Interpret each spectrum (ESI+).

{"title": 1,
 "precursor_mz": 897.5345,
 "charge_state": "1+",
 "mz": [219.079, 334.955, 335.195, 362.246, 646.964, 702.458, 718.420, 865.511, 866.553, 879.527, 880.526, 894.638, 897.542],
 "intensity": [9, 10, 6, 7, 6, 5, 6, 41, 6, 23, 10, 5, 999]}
Mass differences fit H2O to 879.527, CH4O to 865.511. No formula scored well. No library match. RT = 1.9 min

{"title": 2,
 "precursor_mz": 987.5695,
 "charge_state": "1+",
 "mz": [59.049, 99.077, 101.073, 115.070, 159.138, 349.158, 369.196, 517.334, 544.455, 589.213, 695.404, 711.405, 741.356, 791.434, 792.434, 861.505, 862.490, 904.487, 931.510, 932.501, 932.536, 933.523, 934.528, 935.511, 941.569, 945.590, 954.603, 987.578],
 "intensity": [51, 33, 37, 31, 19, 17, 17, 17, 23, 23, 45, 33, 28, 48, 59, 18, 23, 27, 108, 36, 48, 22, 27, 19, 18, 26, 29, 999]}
Mass differences fit CH2O2 to 941.569, C4H8 to 931.510. Small ions: 59.049 C3H7O+. No formula scored well. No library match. RT = 3.0 min

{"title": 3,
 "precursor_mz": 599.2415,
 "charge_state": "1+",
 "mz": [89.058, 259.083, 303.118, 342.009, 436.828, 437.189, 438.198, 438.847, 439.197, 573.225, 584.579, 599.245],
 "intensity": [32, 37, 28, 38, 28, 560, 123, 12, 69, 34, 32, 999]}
Mass differences fit C6H10O5 to 437.189. Small ions: 89.058 C4H9O2+. No formula scored well. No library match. RT = 1.8 min

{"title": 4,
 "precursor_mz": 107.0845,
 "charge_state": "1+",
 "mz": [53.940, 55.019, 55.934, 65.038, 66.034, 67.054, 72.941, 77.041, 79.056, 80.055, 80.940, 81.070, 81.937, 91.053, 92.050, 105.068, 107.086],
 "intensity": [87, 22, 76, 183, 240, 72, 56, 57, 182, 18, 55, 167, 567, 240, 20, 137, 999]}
Ion formula probably C8H11+. RT = 1.3 min

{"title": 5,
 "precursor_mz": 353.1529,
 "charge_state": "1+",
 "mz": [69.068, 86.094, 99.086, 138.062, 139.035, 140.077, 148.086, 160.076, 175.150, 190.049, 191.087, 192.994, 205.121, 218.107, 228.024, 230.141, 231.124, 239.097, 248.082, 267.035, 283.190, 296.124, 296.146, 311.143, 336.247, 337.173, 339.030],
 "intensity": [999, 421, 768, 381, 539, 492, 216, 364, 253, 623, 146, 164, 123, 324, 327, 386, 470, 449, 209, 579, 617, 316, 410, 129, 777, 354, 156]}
Mass differences fit C2H2O to 311.143. Small ions: 69.068 C5H9+. No formula scored well. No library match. RT = 1.5 min

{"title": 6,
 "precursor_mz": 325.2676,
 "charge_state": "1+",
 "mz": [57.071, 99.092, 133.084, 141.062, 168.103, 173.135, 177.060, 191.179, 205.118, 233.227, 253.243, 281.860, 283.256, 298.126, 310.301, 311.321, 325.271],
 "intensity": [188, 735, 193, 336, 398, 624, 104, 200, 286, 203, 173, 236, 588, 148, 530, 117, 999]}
Mass differences fit C2H2O to 283.256. Small ions: 99.092 C5H11N2+, 57.071 C4H9+. No formula scored well. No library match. RT = 2.9 min

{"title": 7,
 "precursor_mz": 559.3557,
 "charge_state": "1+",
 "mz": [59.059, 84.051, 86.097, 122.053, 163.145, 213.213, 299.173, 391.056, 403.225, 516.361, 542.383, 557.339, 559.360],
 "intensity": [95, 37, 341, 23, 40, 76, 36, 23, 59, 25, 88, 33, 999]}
Small ions: 86.097 C5H12N+, 59.059 C2H7N2+. No formula scored well. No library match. RT = 2.9 min

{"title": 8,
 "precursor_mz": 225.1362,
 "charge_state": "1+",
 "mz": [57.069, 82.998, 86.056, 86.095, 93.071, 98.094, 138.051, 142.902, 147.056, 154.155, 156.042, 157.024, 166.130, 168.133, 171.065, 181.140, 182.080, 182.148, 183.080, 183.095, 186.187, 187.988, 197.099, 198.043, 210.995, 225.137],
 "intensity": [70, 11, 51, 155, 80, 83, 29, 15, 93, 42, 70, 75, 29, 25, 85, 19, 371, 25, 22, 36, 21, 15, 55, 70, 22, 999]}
Ion formula probably C15H17N2+. A better scan would help confirm this. RT = 1.5 min

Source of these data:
Organism or sample type: Antarctic bacteria
Instrument: Agilent QTOF
Treatment: sodium nitroprusside (SNP)
Medium: SCA
Title: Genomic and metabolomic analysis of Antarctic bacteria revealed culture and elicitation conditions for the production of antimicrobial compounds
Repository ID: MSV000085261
